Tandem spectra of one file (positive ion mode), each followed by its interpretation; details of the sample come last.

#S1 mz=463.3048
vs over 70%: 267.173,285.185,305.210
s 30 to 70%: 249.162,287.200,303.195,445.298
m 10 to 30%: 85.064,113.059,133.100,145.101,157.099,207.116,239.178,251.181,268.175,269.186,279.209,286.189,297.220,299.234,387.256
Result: The ion is C27H43O6+. A better scan would help confirm this. It comes off at 185 s.

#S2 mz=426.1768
vs over 70%: 136.061 [C5H6N5+]
s 30 to 70%: 167.032 [C8H7O4+]
m 10 to 30%: 195.028,426.177 [C21H24N5O5+ precursor]
w up to 10%: 119.035,137.062,163.038,168.036,193.049,196.031,205.049,249.163
Result: Likely formula C21H23N5O5 ([M+H]+, ion C21H24N5O5+). It comes off at 187 s.
Candidates for C21H23N5O5 [M+H]+, with the chance of each: CC1CCCC(n2cnc3c(N)ncnc32)CC(=O)c2c(O)cc(O)cc2CC(=O)O1 (in silico) (0.17) | something else (0.83)

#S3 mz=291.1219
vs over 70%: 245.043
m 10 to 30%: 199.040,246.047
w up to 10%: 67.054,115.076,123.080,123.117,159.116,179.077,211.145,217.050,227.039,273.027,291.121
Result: Ion formula probably C16H19O5+. A better scan would help confirm this. Much of the strong signal is not assigned to this ion. It comes off at 198 s.

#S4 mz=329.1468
vs over 70%: 145.026 [C9H5O2+],177.054 [C10H9O3+]
s 30 to 70%: 230.078
m 10 to 30%: 111.079 [C7H11O+],117.032 [C8H5O+],146.029,149.058 [C9H9O2+],329.149
w up to 10%: 83.082,89.036,99.044,107.086,109.064 [C7H9O+],118.034,121.102,123.078,145.099 [C11H13+],178.054,179.106,231.082,237.106 [C11H18NaO4+ (C5H4N2 lost)],255.113
Result: Ion formula probably C16H22N2NaO4+. It comes off at 203 s.

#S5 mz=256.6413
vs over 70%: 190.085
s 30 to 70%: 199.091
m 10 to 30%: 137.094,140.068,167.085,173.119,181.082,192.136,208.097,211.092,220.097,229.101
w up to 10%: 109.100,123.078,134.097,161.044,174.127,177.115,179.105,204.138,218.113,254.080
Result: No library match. No confident formula. It comes off at 207 s.

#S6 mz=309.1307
vs over 70%: 163.038 [C9H7O3+]
s 30 to 70%: 167.033 [C8H7O4+],193.048 [C10H9O4+]
m 10 to 30%: 81.069 [C6H9+],161.059 [C10H9O2+],164.041,175.075,189.054,191.033,205.048 [C11H9O4+],217.050,219.066,273.114
w up to 10%: 120.081,123.043,123.081,135.045,147.041,177.054,187.073 [C12H11O2+],203.066,307.152
Result: Tentatively CC1CCCC(O)CC(=O)Cc2cc(O)cc(O)c2C(=O)O1 or a related isomer (C16H20O6, [M+H]+). It comes off at 207 s.
Candidates for C16H20O6 [M+H]+, with the chance of each: CC1CCCC(O)CC(=O)Cc2cc(O)cc(O)c2C(=O)O1 (0.07) | 11-Hydroxycurvularin, CC1CCCC(O)CC(=O)c2c(O)cc(O)cc2CC(=O)O1 (0.03) | something else (0.90)

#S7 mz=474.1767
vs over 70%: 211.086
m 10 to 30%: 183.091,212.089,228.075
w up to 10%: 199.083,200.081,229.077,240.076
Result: The ion is C25H24N5O5+. It comes off at 208 s.

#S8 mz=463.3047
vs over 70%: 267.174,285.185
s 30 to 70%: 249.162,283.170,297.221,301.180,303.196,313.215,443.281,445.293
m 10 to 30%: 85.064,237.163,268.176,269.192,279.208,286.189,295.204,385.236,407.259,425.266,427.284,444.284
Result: The ion is C27H43O6+. A better scan would help confirm this. It comes off at 208 s.

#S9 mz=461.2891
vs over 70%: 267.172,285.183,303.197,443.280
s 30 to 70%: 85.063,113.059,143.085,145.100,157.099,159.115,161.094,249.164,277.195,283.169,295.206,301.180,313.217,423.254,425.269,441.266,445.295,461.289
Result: The ion is C27H41O6+. A better scan would help confirm this. It comes off at 210 s.

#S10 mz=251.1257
vs over 70%: 95.048 [C6H7O+],137.058
s 30 to 70%: 109.063 [C7H9O+]
m 10 to 30%: 67.054 [C5H7+],83.011 [C4H3O2+],91.054 [C7H7+],119.084 [C9H11+],121.064 [C8H9O+],138.063,165.052
w up to 10%: 99.044 [C5H7O2+],105.066,107.085 [C8H11+],123.038,123.079 [C8H11O+],131.083,139.072,147.042 [C9H7O2+],149.071,149.093,155.066,195.100 [C11H15O3+ (C3H4O lost)]
Result: Ion formula probably C14H19O4+. A better scan would help confirm this. It comes off at 213 s.

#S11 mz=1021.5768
vs over 70%: 511.290
s 30 to 70%: 247.143 [C14H19N2O2+],265.154 [C17H19N3+•],346.211
m 10 to 30%: 219.148 [C13H19N2O+],512.293
w up to 10%: 120.079,166.085,199.144,220.151,248.147,266.157,301.191,347.215,364.222,513.297
Result: Ion formula probably C56H77N8O10+. This ion alone may not settle the call. It comes off at 221 s.

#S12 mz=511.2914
vs over 70%: 120.079 [C8H10N+],219.148 [C13H19N2O+]
s 30 to 70%: 247.144
m 10 to 30%: 72.080 [C4H10N+],166.085 [C9H12NO2+],171.148 [C9H19N2O+],220.151,265.154 [C17H19N3+•]
w up to 10%: 121.083,199.142 [C10H19N2O2+],242.090,248.147,266.157,346.213
Result: Tentatively Bilaid A, CC(C)C(NC(=O)C(N)Cc1ccccc1)C(=O)NC(C(=O)NC(Cc1ccccc1)C(=O)O)C(C)C or a related isomer (C28H38N4O5, [M+H]+). It comes off at 223 s.
Candidates for C28H38N4O5 [M+H]+, with the chance of each: Bilaid A, CC(C)C(NC(=O)C(N)Cc1ccccc1)C(=O)NC(C(=O)NC(Cc1ccccc1)C(=O)O)C(C)C (0.70) | something else (0.30)

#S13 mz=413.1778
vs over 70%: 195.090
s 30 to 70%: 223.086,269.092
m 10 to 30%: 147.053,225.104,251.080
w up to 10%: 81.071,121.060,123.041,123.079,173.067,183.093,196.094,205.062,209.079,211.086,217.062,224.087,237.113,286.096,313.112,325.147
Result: Ion formula probably C20H29O9+. A better scan would help confirm this. Much of the strong signal is not assigned to this ion. It comes off at 228 s.

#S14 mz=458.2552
vs over 70%: 193.071
s 30 to 70%: 207.064
m 10 to 30%: 390.192,458.254
w up to 10%: 153.090,165.075,177.055,181.081,189.101,192.063,194.073,196.111,197.115,198.125,208.068,266.189,322.133,334.128,385.202,386.207,391.196,417.187
Result: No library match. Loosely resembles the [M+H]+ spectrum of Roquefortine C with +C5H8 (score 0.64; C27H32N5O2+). No confident formula. It comes off at 232 s.

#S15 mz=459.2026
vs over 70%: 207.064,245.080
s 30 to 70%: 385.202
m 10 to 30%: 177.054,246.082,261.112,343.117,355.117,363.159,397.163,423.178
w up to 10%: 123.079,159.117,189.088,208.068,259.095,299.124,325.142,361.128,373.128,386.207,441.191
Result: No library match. Candidate ion formulas, none certain: C23H28FN4O5+ (score 0.14, explains 96%). Precursor loses 2 H2O to 423.178. It comes off at 236 s.

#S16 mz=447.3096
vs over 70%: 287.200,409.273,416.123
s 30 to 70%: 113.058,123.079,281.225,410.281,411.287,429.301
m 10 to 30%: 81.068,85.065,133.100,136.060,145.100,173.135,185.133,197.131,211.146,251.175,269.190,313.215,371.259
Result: Ion formula probably C27H43O5+. It comes off at 238 s.

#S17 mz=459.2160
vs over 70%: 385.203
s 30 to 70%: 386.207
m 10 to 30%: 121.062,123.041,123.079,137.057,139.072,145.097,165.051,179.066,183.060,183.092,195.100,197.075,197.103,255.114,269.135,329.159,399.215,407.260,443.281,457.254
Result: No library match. No confident formula. It comes off at 239 s.

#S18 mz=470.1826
vs over 70%: 242.092 [C15H14O3+•]
s 30 to 70%: 211.085 [C13H11N2O+]
m 10 to 30%: 183.090 [C12H11N2+],195.091 [C13H11N2+],202.097 [C13H14O2+•],214.097 [C14H14O2+•],223.086,228.112,243.095,254.092 [C16H14O3+•],269.092
w up to 10%: 147.054,184.093,196.095,197.071,197.106,212.089,213.090,225.102,226.098,251.082,272.103
Result: Likely formula C26H23N5O4 ([M+H]+, ion C26H24N5O4+). It comes off at 244 s.
Candidates for C26H23N5O4 [M+H]+, with the chance of each: Fumiquinazoline K, CN1C(=O)C2CC3(O)c4ccccc4N4C(=O)C5(CC5)N(CC1c1nc5ccccc5c(=O)n12)C43 (0.24) | C=C1c2nc3ccccc3c(=O)n2C(CC2(O)c3ccccc3N3C(=O)C4(CC4)NC32)C(=O)N1C (in silico) (0.03) | something else (0.73)

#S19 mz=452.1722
vs over 70%: 242.091
s 30 to 70%: 211.087
m 10 to 30%: 123.081,163.072 [C8H9N3O+•],212.090,251.126 [C15H15N4+],254.092 [C19H12N+],265.103
w up to 10%: 95.049,97.060,109.063 [C7H9O+],121.100 [C9H13+],137.098,165.088,169.088,183.090 [C12H11N2+],191.104 [C12H15O2+],209.078,214.096 [C12H12N3O+],237.111 [C14H13N4+],243.096,267.121 [C15H15N4O+]
Result: Ion formula probably C26H22N5O3+. This ion alone may not settle the call. It comes off at 244 s.

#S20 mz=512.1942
vs over 70%: 211.086 [C13H11N2O+],242.092 [C15H14O3+•]
s 30 to 70%: 254.092 [C16H14O3+•]
m 10 to 30%: 212.088,243.095,255.096,369.135 [C27H17N2+],452.173,470.183
w up to 10%: 183.091 [C12H11N2+],195.092,201.065,214.096 [C12H12N3O+],223.086,226.097,251.081,260.101,370.136,387.145 [C27H19N2O+],434.162,453.175,471.187
Result: Likely formula C28H25N5O5 ([M+H]+, ion C28H26N5O5+). It comes off at 246 s.
Candidates, with the chance of each: CC(=O)OC1(CC2C(=O)N(C)C(C)(O)c3nc4ccccc4c(=O)n32)c2ccccc2N2C(=O)C3(CC3)NC21 as [M+H-H2O]+ (in silico) (0.07) | Fumiquinazoline P, C=C1c2nc3ccccc3c(=O)n2C(CC2(O)c3ccccc3N3C(=O)C4(CC4)N(C(C)=O)C32)C(=O)N1C as [M+H]+ (0.05) | Fumiquinazoline N, CC(=O)N1C2N(C(=O)C13CC3)c1ccccc1C2(O)CC1C(=O)N(C)C(C)(O)c2nc3ccccc3c(=O)n21 as [M+H-H2O]+ (0.04) | something else (0.84)

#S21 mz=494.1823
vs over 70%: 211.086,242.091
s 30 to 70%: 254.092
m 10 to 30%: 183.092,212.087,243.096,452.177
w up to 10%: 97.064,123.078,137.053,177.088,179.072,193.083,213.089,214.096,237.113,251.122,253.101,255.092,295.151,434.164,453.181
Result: Ion formula probably C28H24N5O4+. It comes off at 246 s.

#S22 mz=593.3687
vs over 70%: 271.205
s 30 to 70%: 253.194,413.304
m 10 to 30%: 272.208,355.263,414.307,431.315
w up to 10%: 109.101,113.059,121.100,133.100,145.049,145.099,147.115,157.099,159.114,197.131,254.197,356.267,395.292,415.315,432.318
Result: The ion is C33H53O9+. It comes off at 249 s.

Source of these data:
Organism: Exophiala bonariae
Instrument: impact HD
Preparation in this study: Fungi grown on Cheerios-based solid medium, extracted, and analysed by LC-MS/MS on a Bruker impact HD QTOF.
Material: fungal culture extract
Medium: Cheerios-based medium
Project: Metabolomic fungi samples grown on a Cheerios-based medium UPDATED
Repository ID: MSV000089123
